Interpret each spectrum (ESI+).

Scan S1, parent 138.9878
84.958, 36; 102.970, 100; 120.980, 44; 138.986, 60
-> Reads as inorganic or metal-containing ion. A better scan would help confirm this. It comes off at 127 s.

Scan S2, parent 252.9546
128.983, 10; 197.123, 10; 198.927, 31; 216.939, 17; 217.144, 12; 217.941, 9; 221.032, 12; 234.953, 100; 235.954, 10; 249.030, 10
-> Reads as inorganic or metal-containing ion. It comes off at 129 s.

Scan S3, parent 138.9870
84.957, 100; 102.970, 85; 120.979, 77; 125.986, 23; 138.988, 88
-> Reads as inorganic or metal-containing ion. A better scan would help confirm this. It comes off at 130 s.

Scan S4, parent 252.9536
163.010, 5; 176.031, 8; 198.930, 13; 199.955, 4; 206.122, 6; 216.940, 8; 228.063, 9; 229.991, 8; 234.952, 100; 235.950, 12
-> Reads as inorganic or metal-containing ion. It comes off at 131 s.

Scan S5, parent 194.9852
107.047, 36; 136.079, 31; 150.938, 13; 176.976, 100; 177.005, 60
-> Reads as inorganic or metal-containing ion. A better scan would help confirm this. It comes off at 133 s.

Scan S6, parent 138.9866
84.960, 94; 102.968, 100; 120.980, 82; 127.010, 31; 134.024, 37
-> Reads as inorganic or metal-containing ion. A better scan would help confirm this. It comes off at 140 s.

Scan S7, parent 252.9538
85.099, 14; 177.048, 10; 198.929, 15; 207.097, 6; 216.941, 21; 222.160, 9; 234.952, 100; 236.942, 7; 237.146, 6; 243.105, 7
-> Reads as inorganic or metal-containing ion. It comes off at 140 s.

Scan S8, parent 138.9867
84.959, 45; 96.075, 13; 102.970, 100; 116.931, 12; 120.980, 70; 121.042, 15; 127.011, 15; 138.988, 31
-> Reads as inorganic or metal-containing ion. A better scan would help confirm this. It comes off at 145 s.

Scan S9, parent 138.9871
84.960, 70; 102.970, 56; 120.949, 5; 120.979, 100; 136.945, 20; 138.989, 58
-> Reads as inorganic or metal-containing ion. A better scan would help confirm this. It comes off at 147 s.

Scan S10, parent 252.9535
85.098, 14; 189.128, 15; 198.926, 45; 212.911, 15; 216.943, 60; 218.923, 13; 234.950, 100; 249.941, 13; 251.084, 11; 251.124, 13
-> Reads as inorganic or metal-containing ion. It comes off at 147 s.

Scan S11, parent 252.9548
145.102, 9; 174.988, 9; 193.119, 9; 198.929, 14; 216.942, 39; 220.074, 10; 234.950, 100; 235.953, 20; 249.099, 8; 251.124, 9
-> Reads as inorganic or metal-containing ion. It comes off at 148 s.

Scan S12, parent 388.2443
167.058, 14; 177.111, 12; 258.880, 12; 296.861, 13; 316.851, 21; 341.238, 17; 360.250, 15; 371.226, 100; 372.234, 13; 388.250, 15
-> Neutral losses: CO to 360.250. No formula scored well. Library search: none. It comes off at 149 s.

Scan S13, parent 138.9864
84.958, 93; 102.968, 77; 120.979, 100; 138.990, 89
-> Reads as inorganic or metal-containing ion. A better scan would help confirm this. It comes off at 152 s.

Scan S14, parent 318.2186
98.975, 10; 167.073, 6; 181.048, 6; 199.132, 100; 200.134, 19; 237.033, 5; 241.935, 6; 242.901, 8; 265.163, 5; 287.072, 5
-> Ranked ion formulas (unconfirmed): C16H33NO3P+ (38% of fragment height). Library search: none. It comes off at 162 s.

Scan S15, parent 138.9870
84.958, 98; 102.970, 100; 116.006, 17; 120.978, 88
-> Reads as inorganic or metal-containing ion. A better scan would help confirm this. It comes off at 170 s.

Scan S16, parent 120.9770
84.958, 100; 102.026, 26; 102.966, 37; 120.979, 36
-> Reads as inorganic or metal-containing ion. A better scan would help confirm this. It comes off at 211 s.

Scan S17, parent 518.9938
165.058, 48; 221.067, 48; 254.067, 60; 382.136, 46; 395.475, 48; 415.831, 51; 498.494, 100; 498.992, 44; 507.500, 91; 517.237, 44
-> Neutral losses: HF to 498.992. No formula scored well. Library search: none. It comes off at 217 s.

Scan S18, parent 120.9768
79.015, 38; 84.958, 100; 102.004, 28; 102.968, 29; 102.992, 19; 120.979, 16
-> Reads as inorganic or metal-containing ion. A better scan would help confirm this. It comes off at 219 s.

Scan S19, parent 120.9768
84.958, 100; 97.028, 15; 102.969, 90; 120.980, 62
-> Reads as inorganic or metal-containing ion. It comes off at 224 s.

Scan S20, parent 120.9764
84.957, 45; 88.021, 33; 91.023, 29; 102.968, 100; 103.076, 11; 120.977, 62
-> Reads as inorganic or metal-containing ion. It comes off at 228 s.

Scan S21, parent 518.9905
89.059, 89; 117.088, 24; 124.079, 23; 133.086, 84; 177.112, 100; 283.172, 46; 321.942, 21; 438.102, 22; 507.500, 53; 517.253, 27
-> Small ions: 89.059 C4H9O2+. No formula scored well. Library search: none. It comes off at 230 s.

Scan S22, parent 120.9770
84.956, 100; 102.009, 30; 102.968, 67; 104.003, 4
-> Reads as inorganic or metal-containing ion. A better scan would help confirm this. It comes off at 232 s.

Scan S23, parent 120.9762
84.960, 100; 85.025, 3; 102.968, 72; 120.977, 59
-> Reads as inorganic or metal-containing ion. A better scan would help confirm this. It comes off at 234 s.

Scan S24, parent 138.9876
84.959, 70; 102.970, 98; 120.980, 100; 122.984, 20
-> Reads as inorganic or metal-containing ion. A better scan would help confirm this. It comes off at 236 s.

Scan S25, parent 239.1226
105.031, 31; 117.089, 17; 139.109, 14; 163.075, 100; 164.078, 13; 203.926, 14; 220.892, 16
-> Tentative composition C11H20NaO4+. It comes off at 246 s.

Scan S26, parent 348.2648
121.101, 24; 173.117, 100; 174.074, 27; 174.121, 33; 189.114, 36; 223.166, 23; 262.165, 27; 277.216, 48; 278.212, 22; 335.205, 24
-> Ranked ion formulas (unconfirmed): C20H34N3O2+ (59% of fragment height). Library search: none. It comes off at 252 s.

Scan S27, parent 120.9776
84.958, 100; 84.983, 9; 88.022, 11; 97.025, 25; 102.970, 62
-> Reads as inorganic or metal-containing ion. It comes off at 267 s.

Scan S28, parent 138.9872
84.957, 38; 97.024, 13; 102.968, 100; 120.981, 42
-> Reads as inorganic or metal-containing ion. A better scan would help confirm this. It comes off at 271 s.

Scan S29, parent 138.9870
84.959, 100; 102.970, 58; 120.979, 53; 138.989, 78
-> Reads as inorganic or metal-containing ion. A better scan would help confirm this. It comes off at 276 s.

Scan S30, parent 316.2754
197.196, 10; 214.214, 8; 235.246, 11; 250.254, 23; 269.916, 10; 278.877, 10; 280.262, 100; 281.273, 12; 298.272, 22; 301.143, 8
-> No formula scored well. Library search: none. It comes off at 287 s.

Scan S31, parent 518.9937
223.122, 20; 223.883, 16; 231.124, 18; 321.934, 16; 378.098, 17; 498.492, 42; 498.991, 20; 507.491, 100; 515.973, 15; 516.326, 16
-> Neutral losses: HF to 498.991. No formula scored well. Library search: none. It comes off at 311 s.

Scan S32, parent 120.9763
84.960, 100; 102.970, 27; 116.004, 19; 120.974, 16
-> Reads as inorganic or metal-containing ion. A better scan would help confirm this. It comes off at 312 s.

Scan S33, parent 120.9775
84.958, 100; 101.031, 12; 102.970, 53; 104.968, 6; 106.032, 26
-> Reads as inorganic or metal-containing ion. A better scan would help confirm this. It comes off at 320 s.

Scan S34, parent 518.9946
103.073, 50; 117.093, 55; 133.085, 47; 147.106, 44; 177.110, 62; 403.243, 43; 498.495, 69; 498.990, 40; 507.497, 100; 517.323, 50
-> Neutral losses: HF to 498.990. No formula scored well. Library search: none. It comes off at 321 s.

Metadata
Organism: Homo sapiens
Mass spectrometer: maXis
Method: C18 reverse phase, ESI positive, maXis
Material: facial skin swab
Extract: ethanol-water 1:1
Clinical group: healthy
Project: Shiseido skin samples
